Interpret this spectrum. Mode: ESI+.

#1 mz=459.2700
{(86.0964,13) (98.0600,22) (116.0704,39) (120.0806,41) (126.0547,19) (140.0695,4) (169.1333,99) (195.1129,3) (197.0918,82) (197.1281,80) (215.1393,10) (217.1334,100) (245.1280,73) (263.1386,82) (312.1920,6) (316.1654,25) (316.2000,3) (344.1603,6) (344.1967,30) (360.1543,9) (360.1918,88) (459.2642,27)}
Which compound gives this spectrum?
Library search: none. Formula: undetermined. Fragments with one fitting formula: 126.0547 C6H8NO2+, 120.0806 C8H10N+, 116.0704 C5H10NO2+, 98.0600 C5H8NO+, 86.0964 C5H12N+. Often a marker: 120.0806 (phenylalanine immonium); isomers are possible. RT = 155 s

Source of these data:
Sample origin: Pseudomonas
Instrument: Q Exactive
Study: Fractions Pseudomonas
Repository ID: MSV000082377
